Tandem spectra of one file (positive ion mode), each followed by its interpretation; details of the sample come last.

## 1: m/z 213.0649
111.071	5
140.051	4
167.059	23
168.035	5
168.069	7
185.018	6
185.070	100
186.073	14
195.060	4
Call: Likely formula C12H8N2O2 ([M+H]+, ion C12H9N2O2+). This scan alone may not settle the call. Observed at 153 s.
Possible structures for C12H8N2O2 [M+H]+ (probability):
  9H-beta-carboline-3-carboxylic acid, O=C(O)c1cc2c3ccccc3nc-2c[nH]1 (0.11)
  9H-pyrido[3,4-b]indole-3-carboxylic acid, O=C(O)c1cc2c(cn1)[nH]c1ccccc12 (0.04)
  other (0.85)
Assigned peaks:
  167.059 C11H7N2+ (CH2O2 lost)
  185.070 C11H9N2O+ (CO lost)

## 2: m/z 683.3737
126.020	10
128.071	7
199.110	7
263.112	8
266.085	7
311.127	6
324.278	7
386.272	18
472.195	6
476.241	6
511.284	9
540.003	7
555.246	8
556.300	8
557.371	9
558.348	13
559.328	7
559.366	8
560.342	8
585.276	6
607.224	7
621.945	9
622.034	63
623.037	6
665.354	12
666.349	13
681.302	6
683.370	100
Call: Neutral losses: NH3 to 666.349. By mass alone: 128.071 C6H10NO2+. No formula scored well. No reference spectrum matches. Observed at 178 s.

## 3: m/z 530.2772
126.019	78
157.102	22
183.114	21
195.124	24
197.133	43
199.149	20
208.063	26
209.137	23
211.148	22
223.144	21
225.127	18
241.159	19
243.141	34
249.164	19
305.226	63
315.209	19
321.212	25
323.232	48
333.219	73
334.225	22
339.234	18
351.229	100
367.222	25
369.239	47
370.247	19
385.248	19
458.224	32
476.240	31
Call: Best ion formula, uncertain: C26H44NO8S+. Observed at 201 s.
Assigned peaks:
  195.124 C11H17NO2+•
  199.149 C15H19+
  208.063 C7H14NO4S+
  209.137 C9H21O5+
  211.148 C16H19+
  225.127 C16H17O+
  241.159 C17H21O+
  243.141 C13H23O2S+
  249.164 C19H21+
  305.226 C23H29+
  315.209 C24H27+
  333.219 C24H29O+
  339.234 C20H35O2S+
  351.229 C24H31O2+
  369.239 C24H33O3+
  370.247 C24H34O3+•
  476.240 C23H40O8S+•

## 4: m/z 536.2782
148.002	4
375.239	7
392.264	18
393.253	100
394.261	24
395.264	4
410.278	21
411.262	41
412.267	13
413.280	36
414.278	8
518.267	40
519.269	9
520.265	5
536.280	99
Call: Neutral losses: H2O to 518.267. Ranked ion formulas (unconfirmed): C28H43NO7P+ (score 0.73, explains 92%); C27H42N3O6S+ (score 0.26, explains 90%). The first would be C28H42NO7P as [M+H]+. Assuming C28H43NO7P+: fragment formulas: 518.267 C28H41NO6P+, 411.262 C23H40O4P+, 393.253 C23H38O3P+. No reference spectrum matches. Observed at 207 s.

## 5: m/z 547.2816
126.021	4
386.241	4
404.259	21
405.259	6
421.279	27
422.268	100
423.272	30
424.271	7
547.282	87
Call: Ranked ion formulas (unconfirmed): C29H43N2O6S+ (score 0.09, explains 89%). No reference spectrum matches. Observed at 207 s.

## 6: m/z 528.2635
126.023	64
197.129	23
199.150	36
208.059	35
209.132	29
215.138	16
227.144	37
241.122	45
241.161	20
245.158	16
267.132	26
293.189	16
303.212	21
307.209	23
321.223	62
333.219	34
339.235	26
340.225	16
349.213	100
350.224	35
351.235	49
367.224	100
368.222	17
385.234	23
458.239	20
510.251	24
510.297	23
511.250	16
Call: Likely formula C26H41NO8S ([M+H]+, ion C26H42NO8S+). Observed at 216 s.
Possible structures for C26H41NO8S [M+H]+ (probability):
  CC(CCC(=O)NCCS(=O)(=O)O)C1CCC2C3C(O)CC4CC(O)CCC4(C)C3C(=O)C(=O)C12C (in silico) (0.13)
  other (0.87)
Assigned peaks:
  126.023 C2H8NO3S+
  199.150 C12H23S+
  208.059 C10H10NO4+
  209.132 C16H17+
  227.144 C16H19O+
  241.122 C16H17O2+
  241.161 C14H25OS+
  303.212 C20H31S+
  321.223 C20H33OS+
  333.219 C24H29O+
  340.225 C22H30NO2+
  349.213 C24H29O2+
  350.224 C24H30O2+•
  367.224 C24H31O3+
  385.234 C24H33O4+
  510.251 C26H40NO7S+ (H2O lost)

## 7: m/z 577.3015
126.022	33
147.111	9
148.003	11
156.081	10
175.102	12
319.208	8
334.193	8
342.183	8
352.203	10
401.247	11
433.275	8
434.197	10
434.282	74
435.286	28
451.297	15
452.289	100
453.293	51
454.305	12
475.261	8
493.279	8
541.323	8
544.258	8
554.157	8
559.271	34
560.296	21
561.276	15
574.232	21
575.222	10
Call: By mass alone: 156.081 C11H10N+, 147.111 C6H15N2O2+. No formula scored well. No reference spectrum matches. Observed at 217 s.

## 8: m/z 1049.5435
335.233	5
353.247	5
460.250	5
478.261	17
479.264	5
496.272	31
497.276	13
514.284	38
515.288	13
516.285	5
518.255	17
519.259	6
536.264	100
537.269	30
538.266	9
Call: Ion formula C52H86N2NaO14S2+; adduct and structure open. Much of the strong signal is not assigned to this ion. Observed at 238 s.

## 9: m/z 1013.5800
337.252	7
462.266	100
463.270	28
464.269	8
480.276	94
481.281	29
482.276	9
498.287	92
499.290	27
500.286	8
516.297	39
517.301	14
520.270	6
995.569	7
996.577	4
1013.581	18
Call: Best ion formula, uncertain: C52H89N2O13S2+. Another ion of the same compound would help confirm this. Observed at 256 s.
Assigned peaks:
  995.569 C52H87N2O12S2+ (H2O lost)
  1013.581 C52H89N2O13S2+ precursor

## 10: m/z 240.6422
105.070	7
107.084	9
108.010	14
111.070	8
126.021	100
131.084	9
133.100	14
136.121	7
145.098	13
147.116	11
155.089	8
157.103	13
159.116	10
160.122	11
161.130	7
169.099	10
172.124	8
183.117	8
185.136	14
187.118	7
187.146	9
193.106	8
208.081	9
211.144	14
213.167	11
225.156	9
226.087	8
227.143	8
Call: No formula scored well. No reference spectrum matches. Observed at 261 s.

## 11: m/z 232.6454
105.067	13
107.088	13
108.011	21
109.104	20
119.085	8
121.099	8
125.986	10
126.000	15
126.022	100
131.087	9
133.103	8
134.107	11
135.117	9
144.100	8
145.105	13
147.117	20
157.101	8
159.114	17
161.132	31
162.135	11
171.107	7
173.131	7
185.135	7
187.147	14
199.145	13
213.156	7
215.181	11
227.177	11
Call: No formula scored well. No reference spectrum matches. Observed at 277 s.

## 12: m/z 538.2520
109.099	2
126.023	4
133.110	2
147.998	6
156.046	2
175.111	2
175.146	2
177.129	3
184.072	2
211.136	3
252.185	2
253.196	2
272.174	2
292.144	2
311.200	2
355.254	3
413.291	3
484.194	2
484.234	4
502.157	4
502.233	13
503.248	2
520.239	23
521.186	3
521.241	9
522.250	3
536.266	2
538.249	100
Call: Neutral losses: H2O to 520.239. No formula scored well. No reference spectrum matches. Observed at 279 s.

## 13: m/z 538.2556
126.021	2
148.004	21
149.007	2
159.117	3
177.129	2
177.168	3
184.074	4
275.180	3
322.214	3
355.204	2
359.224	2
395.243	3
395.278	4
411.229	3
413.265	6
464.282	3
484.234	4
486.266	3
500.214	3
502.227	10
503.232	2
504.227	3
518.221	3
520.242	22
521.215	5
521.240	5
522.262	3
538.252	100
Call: Neutral losses: H2O to 520.242. By mass alone: 159.117 C12H15+. No formula scored well. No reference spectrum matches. Observed at 287 s.

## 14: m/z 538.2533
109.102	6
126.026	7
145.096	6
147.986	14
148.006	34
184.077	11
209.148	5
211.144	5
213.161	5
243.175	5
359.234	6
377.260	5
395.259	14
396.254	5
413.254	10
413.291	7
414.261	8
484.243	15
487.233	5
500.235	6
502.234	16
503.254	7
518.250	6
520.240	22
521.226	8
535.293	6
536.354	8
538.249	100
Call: Neutral losses: NH3 to 521.226, H2O to 520.240, 2 H2O to 502.234. By mass alone: 145.096 C6H13N2O2+. Ranked ion formulas (unconfirmed): C21H38ClFN7O6+ (score 0.47, explains 84%); C20H38FN7O7P+ (score 0.42, explains 84%). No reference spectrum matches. Observed at 289 s.

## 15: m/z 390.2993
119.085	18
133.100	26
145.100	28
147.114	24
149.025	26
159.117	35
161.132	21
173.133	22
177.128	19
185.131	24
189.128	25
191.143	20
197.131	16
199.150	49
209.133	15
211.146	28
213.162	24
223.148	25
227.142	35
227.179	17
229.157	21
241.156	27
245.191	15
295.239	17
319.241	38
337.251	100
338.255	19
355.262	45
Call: Tentatively CC(CCC(N)=O)C1CCC2C3C(=O)CC4CC(O)CCC4(C)C3CCC12C (C24H39NO3, [M+H]+). Likely class: Steroids and steroid derivatives. Observed at 290 s.
Possible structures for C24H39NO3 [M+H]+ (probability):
  CC(CCC(N)=O)C1CCC2C3C(=O)CC4CC(O)CCC4(C)C3CCC12C (0.54)
  other (0.46)
Assigned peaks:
  119.085 C9H11+
  133.100 C10H13+
  145.100 C11H13+
  159.117 C12H15+
  161.132 C12H17+
  173.133 C13H17+
  185.131 C14H17+
  189.128 C13H17O+
  191.143 C13H19O+
  197.131 C15H17+
  209.133 C16H17+
  211.146 C16H19+
  213.162 C16H21+
  227.179 C17H23+
  229.157 C16H21O+
  245.191 C17H25O+
  295.239 C22H31+ (C2H9NO3 lost)
  319.241 C24H31+ (H9NO3 lost)
  337.251 C24H33O+ (2 H2O + NH3 lost)
  355.262 C24H35O2+ (H2O + NH3 lost)

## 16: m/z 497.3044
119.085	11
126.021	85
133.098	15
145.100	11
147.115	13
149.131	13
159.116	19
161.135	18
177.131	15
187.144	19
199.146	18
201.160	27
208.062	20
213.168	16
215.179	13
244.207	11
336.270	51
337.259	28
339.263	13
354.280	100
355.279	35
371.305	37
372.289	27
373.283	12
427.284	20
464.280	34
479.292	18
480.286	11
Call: Best ion formula, uncertain: C26H45N2O5S+. Observed at 304 s.
Assigned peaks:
  119.085 C9H11+
  126.021 C2H8NO3S+
  145.100 C11H13+
  147.115 C11H15+
  149.131 C11H17+
  159.116 C12H15+
  161.135 C9H21S+
  177.131 C9H21OS+
  187.144 C9H19N2O2+
  201.160 C10H21N2O2+
  208.062 C7H14NO4S+
  215.179 C16H23+
  244.207 C14H30NS+
  337.259 C20H35NO3+•
  339.263 C19H35N2O3+
  355.279 C20H39N2OS+
  373.283 C23H37N2O2+
  427.284 C24H43O4S+ (C2H2N2O lost)
  479.292 C26H43N2O4S+ (H2O lost)

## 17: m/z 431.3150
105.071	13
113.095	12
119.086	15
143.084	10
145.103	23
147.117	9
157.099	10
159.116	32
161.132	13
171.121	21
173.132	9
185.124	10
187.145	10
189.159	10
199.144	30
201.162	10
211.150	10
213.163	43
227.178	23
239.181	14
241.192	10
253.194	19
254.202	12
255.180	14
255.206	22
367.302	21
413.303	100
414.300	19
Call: Ion formula C27H43O4+; adduct and structure open. Likely class: Steroids and steroid derivatives. This scan alone may not settle the call. Observed at 313 s.
Possible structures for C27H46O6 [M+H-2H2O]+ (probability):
  CC(CCCC(C)(O)C(=O)O)C1CCC2C3C(O)CC4CC(O)CCC4(C)C3CC(O)C12C (0.06)
  CC(CCC(O)C(C)C(=O)O)C1C(O)CC2C3C(O)CC4CC(O)CCC4(C)C3CCC21C (0.04)
  other (0.90)
Assigned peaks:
  143.084 C11H11+
  147.117 C11H15+
  159.116 C12H15+
  161.132 C12H17+
  173.132 C13H17+
  201.162 C15H21+
  213.163 C16H21+
  227.178 C17H23+
  253.194 C19H25+
  254.202 C19H26+•
  413.303 C27H41O3+ (H2O lost)

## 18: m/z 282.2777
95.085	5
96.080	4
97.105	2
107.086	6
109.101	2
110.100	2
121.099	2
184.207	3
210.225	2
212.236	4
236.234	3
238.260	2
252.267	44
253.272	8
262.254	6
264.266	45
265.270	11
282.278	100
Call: Ion formula C18H36NO+; adduct and structure open. This scan alone may not settle the call. Observed at 323 s.

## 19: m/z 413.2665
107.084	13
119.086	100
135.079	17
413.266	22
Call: [M+Na]+ of C24H38O4; a weak lead is 7alpha-hydroxy-3-oxo-5beta-cholan-24-oate, CC(CCC(=O)O)C1CCC2C3C(O)CC4CC(=O)CCC4(C)C3CCC12C or something close to it. Observed at 323 s.
Possible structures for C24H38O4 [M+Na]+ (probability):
  7alpha-hydroxy-3-oxo-5beta-cholan-24-oate, CC(CCC(=O)O)C1CCC2C3C(O)CC4CC(=O)CCC4(C)C3CCC12C (0.25)
  CC(CCC(=O)O)C1CCC2C3CC(=O)C4CC(O)CCC4(C)C3CCC12C (0.17)
  Apocholic acid, CC(CCC(=O)O)C1CCC2=C3CCC4CC(O)CCC4(C)C3CC(O)C21C (0.13)
  3beta-Hydroxy-11-oxo-5beta-cholan-24-oic Acid, CC(CCC(=O)O)C1CCC2C3CCC4CC(O)CCC4(C)C3C(=O)CC12C (0.07)
  other (0.38)
Assigned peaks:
  107.084 C8H11+
  119.086 C9H11+
  135.079 C9H11O+
  413.266 C24H38NaO4+ precursor

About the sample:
Source given for the study: animalia
Instrument: maXis
Preparation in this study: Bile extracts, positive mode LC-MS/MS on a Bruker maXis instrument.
Material: bile
Method: positive mode LC-MS/MS, maXis
Title: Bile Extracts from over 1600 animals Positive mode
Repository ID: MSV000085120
